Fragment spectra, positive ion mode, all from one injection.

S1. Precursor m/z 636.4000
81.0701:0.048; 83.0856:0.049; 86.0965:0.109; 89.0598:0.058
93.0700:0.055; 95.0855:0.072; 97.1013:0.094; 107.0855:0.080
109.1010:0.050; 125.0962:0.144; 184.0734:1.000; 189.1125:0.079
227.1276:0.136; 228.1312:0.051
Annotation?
Small ions: 107.0855 C8H11+, 97.1013 C7H13+, 95.0855 C7H11+, 93.0700 C7H9+, 89.0598 C4H9O2+, 86.0965 C5H12N+. Formula: undetermined. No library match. It comes off at 237 s.

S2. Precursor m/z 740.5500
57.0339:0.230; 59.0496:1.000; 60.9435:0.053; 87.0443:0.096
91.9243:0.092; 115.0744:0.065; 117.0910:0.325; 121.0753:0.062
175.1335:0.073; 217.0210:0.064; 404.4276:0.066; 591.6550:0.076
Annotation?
Small ions: 121.0753 C7H9N2+, 87.0443 C4H7O2+, 59.0496 C3H7O+, 57.0339 C3H5O+. Candidate ion formulas, none certain: C38H78NO12+ (score 0.46, explains 76%); C45H74NO7+ (score 0.08, explains 76%). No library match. It comes off at 418 s.

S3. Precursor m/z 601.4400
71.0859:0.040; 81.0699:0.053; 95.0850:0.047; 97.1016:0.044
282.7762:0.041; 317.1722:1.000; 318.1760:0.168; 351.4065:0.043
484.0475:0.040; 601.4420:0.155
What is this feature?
C35H62NaO6+; most likely C35H62O6 as [M+Na]+. No structure assigned. Another ion of the same compound would help confirm this. It comes off at 358 s.
Assigned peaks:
- 71.0859 = C5H11+
- 81.0699 = C6H9+
- 95.0850 = C7H11+
- 97.1016 = C7H13+
- 317.1722 = C17H26NaO4+
- 601.4420 = C35H62NaO6+ precursor

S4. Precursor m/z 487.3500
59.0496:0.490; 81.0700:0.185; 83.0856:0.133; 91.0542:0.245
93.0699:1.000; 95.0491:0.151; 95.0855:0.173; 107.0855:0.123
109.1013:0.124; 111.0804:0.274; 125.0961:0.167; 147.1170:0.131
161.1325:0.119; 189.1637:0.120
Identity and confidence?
Ion formula probably C29H47N2O4+. Another ion of the same compound would help confirm this. It comes off at 247 s.
Assigned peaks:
- 59.0496 = C3H7O+
- 81.0700 = C6H9+
- 83.0856 = C6H11+
- 91.0542 = C7H7+
- 93.0699 = C7H9+
- 95.0491 = C6H7O+
- 95.0855 = C7H11+
- 107.0855 = C8H11+
- 109.1013 = C8H13+
- 111.0804 = C7H11O+
- 147.1170 = C11H15+
- 161.1325 = C12H17+
- 189.1637 = C14H21+

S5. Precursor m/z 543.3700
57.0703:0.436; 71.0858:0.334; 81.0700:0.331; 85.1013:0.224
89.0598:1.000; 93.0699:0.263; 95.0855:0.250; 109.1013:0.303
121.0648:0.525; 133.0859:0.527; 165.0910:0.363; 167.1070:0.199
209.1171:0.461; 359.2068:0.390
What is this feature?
Small ions: 109.1013 C8H13+, 95.0855 C7H11+, 93.0699 C7H9+, 89.0598 C4H9O2+, 85.1013 C6H13+, 81.0700 C6H9+, 71.0858 C5H11+, 57.0703 C4H9+. Possible markers: 89.0598 (polyethylene glycol unit). Formula: undetermined. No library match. It comes off at 296 s.

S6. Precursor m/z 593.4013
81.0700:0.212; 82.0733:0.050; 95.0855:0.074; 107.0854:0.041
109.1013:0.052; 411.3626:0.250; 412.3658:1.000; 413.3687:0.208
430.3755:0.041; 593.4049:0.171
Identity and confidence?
[M+Na]+ of C32H58O8; a weak lead is CCCCCCCCCCCCc1ccc(OCCOCCOCCOCCOCCOCCOCCO)cc1 or something close to it. Another ion of the same compound would help confirm this. It comes off at 298 s.
Assigned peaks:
- 81.0700 = C6H9+
- 95.0855 = C7H11+
- 107.0854 = C8H11+
- 109.1013 = C8H13+
- 411.3626 = C29H47O+
- 593.4049 = C32H58NaO8+ precursor

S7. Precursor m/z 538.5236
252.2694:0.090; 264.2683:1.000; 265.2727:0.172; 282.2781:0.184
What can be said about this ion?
Probably Cer 34:1;O2, C34H67NO3, as [M+H]+. It comes off at 403 s.
Assigned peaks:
- 252.2694 = C17H34N+
- 264.2683 = C18H34N+
- 282.2781 = C18H36NO+

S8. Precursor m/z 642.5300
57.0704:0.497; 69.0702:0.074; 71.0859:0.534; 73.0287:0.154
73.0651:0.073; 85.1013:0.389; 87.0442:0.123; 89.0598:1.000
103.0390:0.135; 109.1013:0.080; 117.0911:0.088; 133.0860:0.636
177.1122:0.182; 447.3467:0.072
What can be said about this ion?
Small ions: 109.1013 C8H13+, 103.0390 C4H7O3+, 89.0598 C4H9O2+, 87.0442 C4H7O2+, 85.1013 C6H13+, 73.0651 C4H9O+, 73.0287 C3H5O2+, 71.0859 C5H11+, 69.0702 C5H9+, 57.0704 C4H9+. Possible markers: 89.0598 (polyethylene glycol unit). Formula: undetermined. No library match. It comes off at 291 s.

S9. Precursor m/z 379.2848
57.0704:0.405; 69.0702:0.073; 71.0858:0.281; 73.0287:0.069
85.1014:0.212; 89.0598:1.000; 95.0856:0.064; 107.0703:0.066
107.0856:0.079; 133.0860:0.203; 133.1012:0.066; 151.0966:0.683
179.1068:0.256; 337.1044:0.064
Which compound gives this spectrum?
Small ions: 107.0856 C8H11+, 107.0703 C4H11O3+, 95.0856 C7H11+, 89.0598 C4H9O2+, 85.1014 C6H13+, 73.0287 C3H5O2+, 71.0858 C5H11+, 69.0702 C5H9+, 57.0704 C4H9+. Possible markers: 89.0598 (polyethylene glycol unit). Formula: undetermined. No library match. It comes off at 315 s.

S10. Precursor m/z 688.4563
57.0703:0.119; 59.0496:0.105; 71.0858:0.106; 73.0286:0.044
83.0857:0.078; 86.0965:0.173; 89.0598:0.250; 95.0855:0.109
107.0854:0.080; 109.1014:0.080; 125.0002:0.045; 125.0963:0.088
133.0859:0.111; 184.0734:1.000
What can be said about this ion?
Tentatively the lipid PS 30:1 (C36H68NO10P, [M+H-H2O]+). It comes off at 300 s.
Assigned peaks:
- 57.0703 = C4H9+
- 59.0496 = C3H7O+
- 71.0858 = C5H11+
- 73.0286 = C3H5O2+
- 83.0857 = C6H11+
- 86.0965 = C5H12N+
- 95.0855 = C7H11+
- 107.0854 = C8H11+
- 109.1014 = C8H13+
- 125.0002 = C2H6O4P+
- 184.0734 = C5H15NO4P+

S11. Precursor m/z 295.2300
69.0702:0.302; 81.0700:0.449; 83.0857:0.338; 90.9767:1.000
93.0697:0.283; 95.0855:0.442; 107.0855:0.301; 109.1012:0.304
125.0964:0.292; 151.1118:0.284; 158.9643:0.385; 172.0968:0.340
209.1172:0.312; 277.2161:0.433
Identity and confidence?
Small ions: 95.0855 C7H11+, 93.0697 C7H9+, 83.0857 C6H11+, 81.0700 C6H9+, 69.0702 C5H9+. Formula: undetermined. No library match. It comes off at 299 s.

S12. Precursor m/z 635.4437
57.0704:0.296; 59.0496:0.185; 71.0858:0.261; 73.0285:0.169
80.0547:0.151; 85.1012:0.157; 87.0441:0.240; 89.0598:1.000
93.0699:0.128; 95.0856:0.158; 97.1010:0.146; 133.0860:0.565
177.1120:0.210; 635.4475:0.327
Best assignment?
Small ions: 97.1010 C7H13+, 95.0856 C7H11+, 93.0699 C7H9+, 89.0598 C4H9O2+, 87.0441 C4H7O2+, 85.1012 C6H13+, 73.0285 C3H5O2+, 71.0858 C5H11+, 59.0496 C3H7O+, 57.0704 C4H9+. Possible markers: 89.0598 (polyethylene glycol unit). Formula: undetermined. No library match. It comes off at 325 s.

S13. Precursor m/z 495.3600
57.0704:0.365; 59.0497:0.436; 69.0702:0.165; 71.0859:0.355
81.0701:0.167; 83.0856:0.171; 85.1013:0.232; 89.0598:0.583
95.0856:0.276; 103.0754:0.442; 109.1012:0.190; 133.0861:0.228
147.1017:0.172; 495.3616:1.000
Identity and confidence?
Small ions: 109.1012 C8H13+, 95.0856 C7H11+, 89.0598 C4H9O2+, 85.1013 C6H13+, 83.0856 C6H11+, 81.0701 C6H9+, 71.0859 C5H11+, 69.0702 C5H9+, 59.0497 C3H7O+, 57.0704 C4H9+. Possible markers: 89.0598 (polyethylene glycol unit). Formula: undetermined. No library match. It comes off at 306 s.

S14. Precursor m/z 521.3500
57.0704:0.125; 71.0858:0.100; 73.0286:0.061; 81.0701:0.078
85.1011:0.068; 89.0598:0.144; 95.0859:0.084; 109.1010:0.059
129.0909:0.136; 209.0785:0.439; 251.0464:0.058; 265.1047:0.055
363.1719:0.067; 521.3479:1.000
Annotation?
Small ions: 109.1010 C8H13+, 95.0859 C7H11+, 89.0598 C4H9O2+, 85.1011 C6H13+, 81.0701 C6H9+, 73.0286 C3H5O2+, 71.0858 C5H11+, 57.0704 C4H9+. Possible markers: 89.0598 (polyethylene glycol unit). Formula: undetermined. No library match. It comes off at 314 s.

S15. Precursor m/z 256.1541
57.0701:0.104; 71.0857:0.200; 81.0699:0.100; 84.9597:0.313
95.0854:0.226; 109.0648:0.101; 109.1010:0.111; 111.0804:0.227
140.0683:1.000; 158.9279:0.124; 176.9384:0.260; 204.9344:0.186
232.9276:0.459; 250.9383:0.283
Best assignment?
Ion formula probably C13H22NO4+. Another ion of the same compound would help confirm this. Some main peaks are unassigned, so the spectrum may be mixed. It comes off at 540 s.

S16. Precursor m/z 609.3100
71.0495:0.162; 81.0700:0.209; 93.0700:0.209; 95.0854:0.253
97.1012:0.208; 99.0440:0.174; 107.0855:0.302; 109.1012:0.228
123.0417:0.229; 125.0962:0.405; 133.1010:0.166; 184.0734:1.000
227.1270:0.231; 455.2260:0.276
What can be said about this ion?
Small ions: 109.1012 C8H13+, 107.0855 C8H11+, 97.1012 C7H13+, 95.0854 C7H11+, 93.0700 C7H9+, 81.0700 C6H9+, 71.0495 C4H7O+. Formula: undetermined. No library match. It comes off at 239 s.

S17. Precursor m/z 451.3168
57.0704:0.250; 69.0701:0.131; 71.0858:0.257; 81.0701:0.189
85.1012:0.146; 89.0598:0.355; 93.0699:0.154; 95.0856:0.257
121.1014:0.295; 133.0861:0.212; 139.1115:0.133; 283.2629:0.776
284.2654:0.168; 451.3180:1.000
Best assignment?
Small ions: 95.0856 C7H11+, 93.0699 C7H9+, 89.0598 C4H9O2+, 85.1012 C6H13+, 81.0701 C6H9+, 71.0858 C5H11+, 69.0701 C5H9+, 57.0704 C4H9+. Possible markers: 89.0598 (polyethylene glycol unit). Candidate ion formulas, none certain: C25H43N2O5+ (score 0.47, explains 87%); C23H48O6P+ (score 0.23, explains 87%). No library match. It comes off at 313 s.

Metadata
Organism or sample type: Homo sapiens
Acquired on: Q Exactive
This injection: extract: ethanol-water (9:1); time: day 2; method: C18 reverse phase, positive ESI, Q Exactive; material: oral cavity swab
